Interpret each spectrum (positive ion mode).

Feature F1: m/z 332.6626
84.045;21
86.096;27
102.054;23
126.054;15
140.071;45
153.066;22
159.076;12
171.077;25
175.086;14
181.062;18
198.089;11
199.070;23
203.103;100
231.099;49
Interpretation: Small ions: 102.054 C4H8NO2+, 86.096 C5H12N+, 84.045 C4H6NO+. Elutes at 1.2 min.

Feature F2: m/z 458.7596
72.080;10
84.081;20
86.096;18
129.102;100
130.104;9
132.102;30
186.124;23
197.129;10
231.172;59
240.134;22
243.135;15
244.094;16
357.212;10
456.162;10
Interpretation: Small ions: 86.096 C5H12N+, 84.081 C5H10N+, 72.080 C4H10N+. Elutes at 1.3 min.

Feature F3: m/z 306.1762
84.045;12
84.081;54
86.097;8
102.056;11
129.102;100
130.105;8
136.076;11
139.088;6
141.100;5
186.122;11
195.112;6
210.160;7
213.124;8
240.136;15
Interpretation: Small ions: 102.056 C4H8NO2+, 86.097 C5H12N+, 84.081 C5H10N+, 84.045 C4H6NO+. Elutes at 1.3 min.

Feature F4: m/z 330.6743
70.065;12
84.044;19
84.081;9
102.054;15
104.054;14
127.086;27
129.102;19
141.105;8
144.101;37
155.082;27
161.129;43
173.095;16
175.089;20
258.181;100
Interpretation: Small ions: 102.054 C4H8NO2+, 84.081 C5H10N+, 84.044 C4H6NO+, 70.065 C4H8N+. Elutes at 1.4 min.

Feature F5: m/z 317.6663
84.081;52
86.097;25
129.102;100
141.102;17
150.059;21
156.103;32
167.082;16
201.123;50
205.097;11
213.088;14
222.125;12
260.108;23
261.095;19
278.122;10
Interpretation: Small ions: 86.097 C5H12N+, 84.081 C5H10N+. Elutes at 1.4 min.

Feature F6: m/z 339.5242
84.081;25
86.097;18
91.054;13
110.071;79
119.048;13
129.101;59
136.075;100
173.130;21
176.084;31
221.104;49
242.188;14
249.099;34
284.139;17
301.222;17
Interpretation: Small ions: 91.054 C7H7+, 86.097 C5H12N+, 84.081 C5H10N+. Elutes at 1.5 min.

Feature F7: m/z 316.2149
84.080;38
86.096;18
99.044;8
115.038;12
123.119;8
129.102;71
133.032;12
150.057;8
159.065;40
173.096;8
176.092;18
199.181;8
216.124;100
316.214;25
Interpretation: Small ions: 86.096 C5H12N+, 84.080 C5H10N+. Elutes at 1.7 min.

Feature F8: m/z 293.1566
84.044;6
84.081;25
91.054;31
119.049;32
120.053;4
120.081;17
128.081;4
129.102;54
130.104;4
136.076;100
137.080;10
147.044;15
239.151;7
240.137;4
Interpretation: Small ions: 120.081 C8H10N+, 91.054 C7H7+, 84.081 C5H10N+, 84.044 C4H6NO+. Elutes at 1.7 min.

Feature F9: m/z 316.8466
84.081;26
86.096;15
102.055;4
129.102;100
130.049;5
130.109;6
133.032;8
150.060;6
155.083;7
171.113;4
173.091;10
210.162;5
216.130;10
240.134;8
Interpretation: Small ions: 86.096 C5H12N+, 84.081 C5H10N+. Elutes at 1.7 min.

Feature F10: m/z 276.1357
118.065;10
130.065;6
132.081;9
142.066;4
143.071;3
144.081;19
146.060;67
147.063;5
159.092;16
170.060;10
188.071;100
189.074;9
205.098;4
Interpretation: Likely Alanyl-tryptophan, CC(N)C(=O)NC(Cc1c[nH]c2ccccc12)C(=O)O or a close isomer (C14H17N3O3, [M+H]+). Elutes at 1.8 min.
Candidates for C14H17N3O3 [M+H]+, with the chance of each: Alanyl-tryptophan, CC(N)C(=O)NC(Cc1c[nH]c2ccccc12)C(=O)O, p=0.71; other, p=0.29
Peak assignments: 188.071 C11H10NO2+ (C3H8N2O lost); 170.060 C11H8NO+; 159.092 C10H11N2+; 146.060 C9H8NO+; 144.081 C10H10N+; 132.081 C9H10N+; 130.065 C9H8N+; 118.065 C8H8N+

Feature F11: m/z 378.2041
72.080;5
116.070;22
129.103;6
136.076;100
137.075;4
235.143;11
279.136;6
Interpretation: Likely Tyr-Val-Pro, CC(C)C(NC(=O)C(N)Cc1ccc(O)cc1)C(=O)N1CCCC1C(=O)O or a close isomer (C19H27N3O5, [M+H]+). Elutes at 1.8 min.
Candidates for C19H27N3O5 [M+H]+, with the chance of each: Tyr-Val-Pro, CC(C)C(NC(=O)C(N)Cc1ccc(O)cc1)C(=O)N1CCCC1C(=O)O, p=0.78; other, p=0.22
Peak assignments: 235.143 C13H19N2O2+; 136.076 C8H10NO+; 116.070 C5H10NO2+; 72.080 C4H10N+

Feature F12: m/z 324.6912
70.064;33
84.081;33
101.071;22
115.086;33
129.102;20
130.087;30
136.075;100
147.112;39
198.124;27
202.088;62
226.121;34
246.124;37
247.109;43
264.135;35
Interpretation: Small ions: 115.086 C5H11N2O+, 101.071 C4H9N2O+, 84.081 C5H10N+, 70.064 C4H8N+. Elutes at 1.8 min.

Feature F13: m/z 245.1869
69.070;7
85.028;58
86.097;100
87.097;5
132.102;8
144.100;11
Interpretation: [M+H]+ of C12H24N2O3; a weak lead is Leucylleucine, CC(C)CC(N)C(=O)NC(CC(C)C)C(=O)O or something close to it. Class: Carboxylic acids and derivatives. Elutes at 1.9 min.
Candidates for C12H24N2O3 [M+H]+, with the chance of each: Leucylleucine, CC(C)CC(N)C(=O)NC(CC(C)C)C(=O)O, p=0.55; H-Leu-Ile-OH, CCC(C)C(NC(=O)C(N)CC(C)C)C(=O)O, p=0.05; H-Ile-Leu-OH, CCC(C)C(N)C(=O)NC(CC(C)C)C(=O)O, p=0.04; Isoleucylisoleucine, CCC(C)C(N)C(=O)NC(C(=O)O)C(C)CC, p=0.03; other, p=0.33
Peak assignments: 132.102 C6H14NO2+; 86.097 C5H12N+; 85.028 C4H5O2+; 69.070 C5H9+

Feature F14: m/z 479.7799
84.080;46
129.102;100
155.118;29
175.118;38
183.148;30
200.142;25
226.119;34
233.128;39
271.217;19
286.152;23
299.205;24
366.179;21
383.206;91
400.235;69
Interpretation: Small ions: 155.118 C8H15N2O+, 84.080 C5H10N+. Elutes at 1.9 min.

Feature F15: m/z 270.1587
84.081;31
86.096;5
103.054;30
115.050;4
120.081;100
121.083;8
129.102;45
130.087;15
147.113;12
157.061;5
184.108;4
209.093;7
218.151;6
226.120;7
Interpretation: Small ions: 120.081 C8H10N+, 103.054 C8H7+, 84.081 C5H10N+. Elutes at 1.9 min.

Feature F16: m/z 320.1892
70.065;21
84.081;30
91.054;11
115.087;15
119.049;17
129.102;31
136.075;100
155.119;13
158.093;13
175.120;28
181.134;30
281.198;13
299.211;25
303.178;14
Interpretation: Small ions: 115.087 C5H11N2O+, 91.054 C7H7+, 84.081 C5H10N+, 70.065 C4H8N+. Elutes at 1.9 min.

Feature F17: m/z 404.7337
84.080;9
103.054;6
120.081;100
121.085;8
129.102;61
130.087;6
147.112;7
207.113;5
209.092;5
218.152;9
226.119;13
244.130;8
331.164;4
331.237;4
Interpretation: Small ions: 147.112 C6H15N2O2+, 130.087 C6H12NO2+, 120.081 C8H10N+, 103.054 C8H7+, 84.080 C5H10N+. Elutes at 1.9 min.

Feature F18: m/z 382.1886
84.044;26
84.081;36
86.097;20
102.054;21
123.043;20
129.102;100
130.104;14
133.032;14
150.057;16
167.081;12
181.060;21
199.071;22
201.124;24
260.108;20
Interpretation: Small ions: 102.054 C4H8NO2+, 86.097 C5H12N+, 84.081 C5H10N+, 84.044 C4H6NO+. Elutes at 2.0 min.

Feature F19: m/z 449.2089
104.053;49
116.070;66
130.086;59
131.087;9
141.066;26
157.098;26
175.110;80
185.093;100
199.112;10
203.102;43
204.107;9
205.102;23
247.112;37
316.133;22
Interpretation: [M+H]+ of C18H32N4O7S; a weak lead is CSCCC(NC(=O)C(NC(=O)C(N)C(C)O)C(C)O)C(=O)N1CCCC1C(=O)O or something close to it. Elutes at 2.0 min.
Candidates for C18H32N4O7S [M+H]+, with the chance of each: CSCCC(NC(=O)C(NC(=O)C(N)C(C)O)C(C)O)C(=O)N1CCCC1C(=O)O, p=0.59; other, p=0.41
Peak assignments: 316.133 C13H22N3O4S+; 247.112 C10H19N2O3S+; 205.102 C13H17S+; 203.102 C8H15N2O4+; 199.112 C14H15O+; 185.093 C8H13N2O3+; 175.110 C10H13N3+•; 157.098 C7H13N2O2+; 141.066 C6H9N2O2+; 130.086 C6H12NO2+; 116.070 C5H10NO2+; 104.053 C4H10NS+

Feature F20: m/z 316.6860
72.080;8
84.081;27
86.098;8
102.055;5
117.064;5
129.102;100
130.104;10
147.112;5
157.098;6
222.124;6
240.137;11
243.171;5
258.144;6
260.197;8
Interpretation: Small ions: 84.081 C5H10N+, 72.080 C4H10N+. Elutes at 2.1 min.

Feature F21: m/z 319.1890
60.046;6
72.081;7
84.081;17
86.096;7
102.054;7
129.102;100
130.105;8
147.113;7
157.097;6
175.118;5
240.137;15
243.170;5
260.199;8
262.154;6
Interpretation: Small ions: 102.054 C4H8NO2+, 86.096 C5H12N+, 84.081 C5H10N+, 72.081 C4H10N+. Elutes at 2.1 min.

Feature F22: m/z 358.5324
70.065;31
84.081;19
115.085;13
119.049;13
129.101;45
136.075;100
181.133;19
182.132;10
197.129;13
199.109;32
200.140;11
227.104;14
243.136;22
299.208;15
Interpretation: Small ions: 115.085 C5H11N2O+, 84.081 C5H10N+, 70.065 C4H8N+. Elutes at 2.1 min.

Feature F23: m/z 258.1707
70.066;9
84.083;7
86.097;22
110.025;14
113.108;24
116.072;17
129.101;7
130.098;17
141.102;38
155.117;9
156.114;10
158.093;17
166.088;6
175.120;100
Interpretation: Best ion formula, uncertain: C13H24NO4+. This spectrum alone may not be enough to confirm it. Elutes at 2.1 min.
Candidates for C13H23NO4 [M+H]+, with the chance of each: 4-oxo-4-(2,2,6,6-tetramethylpiperidin-4-yl)oxybutanoic acid, CC1(C)CC(OC(=O)CCC(=O)O)CC(C)(C)N1, p=0.26; other, p=0.74
Peak assignments: 86.097 C5H12N+

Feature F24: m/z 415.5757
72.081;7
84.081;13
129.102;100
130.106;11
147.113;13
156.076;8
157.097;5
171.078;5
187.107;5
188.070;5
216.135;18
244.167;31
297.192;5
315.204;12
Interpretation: Small ions: 84.081 C5H10N+, 72.081 C4H10N+. Elutes at 2.2 min.

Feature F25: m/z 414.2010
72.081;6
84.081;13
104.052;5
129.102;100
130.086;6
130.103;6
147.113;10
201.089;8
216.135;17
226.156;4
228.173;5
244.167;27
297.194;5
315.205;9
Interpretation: Candidate ion formulas, none certain: C22H28N3O5+, score 0.10. Small ions: 84.081 C5H10N+, 72.081 C4H10N+. Elutes at 2.2 min.

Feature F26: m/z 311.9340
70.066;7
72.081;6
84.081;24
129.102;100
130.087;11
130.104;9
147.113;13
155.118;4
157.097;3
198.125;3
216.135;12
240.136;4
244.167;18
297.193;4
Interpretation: Small ions: 84.081 C5H10N+, 72.081 C4H10N+, 70.066 C4H8N+. Elutes at 2.2 min.

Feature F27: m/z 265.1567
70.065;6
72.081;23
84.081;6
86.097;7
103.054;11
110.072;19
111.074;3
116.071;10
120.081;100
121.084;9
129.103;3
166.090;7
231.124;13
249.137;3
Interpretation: [M+H]+ of C14H20N2O3; a weak lead is Valylphenylalanine, CC(C)C(N)C(=O)NC(Cc1ccccc1)C(=O)O or something close to it. A better scan would help confirm this. Elutes at 2.2 min.
Candidates for C14H20N2O3 [M+H]+, with the chance of each: Valylphenylalanine, CC(C)C(N)C(=O)NC(Cc1ccccc1)C(=O)O, p=0.20; other, p=0.80
Peak assignments: 231.124 C14H17NO2+•; 120.081 C8H10N+; 116.071 C5H10NO2+; 103.054 C8H7+; 86.097 C5H12N+; 84.081 C5H10N+; 72.081 C4H10N+; 70.065 C4H8N+

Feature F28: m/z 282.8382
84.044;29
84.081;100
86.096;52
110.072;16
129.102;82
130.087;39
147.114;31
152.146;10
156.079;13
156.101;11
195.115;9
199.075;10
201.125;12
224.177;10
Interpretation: No confident match or formula. Elutes at 2.3 min.

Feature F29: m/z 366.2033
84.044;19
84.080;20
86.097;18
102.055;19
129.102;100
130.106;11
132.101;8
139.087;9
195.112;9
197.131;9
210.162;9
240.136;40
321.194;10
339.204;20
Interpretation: Best ion formula, uncertain: C18H28N3O5+. This spectrum alone may not be enough to confirm it. Elutes at 2.3 min.
Peak assignments: 240.136 C13H20O4+•; 197.131 C15H17+; 195.112 C10H15N2O2+; 139.087 C7H11N2O+; 132.101 C6H14NO2+; 102.055 C4H8NO2+; 86.097 C5H12N+; 84.080 C5H10N+; 84.044 C4H6NO+

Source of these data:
Organism: Mus musculus
Acquired on: impact
Study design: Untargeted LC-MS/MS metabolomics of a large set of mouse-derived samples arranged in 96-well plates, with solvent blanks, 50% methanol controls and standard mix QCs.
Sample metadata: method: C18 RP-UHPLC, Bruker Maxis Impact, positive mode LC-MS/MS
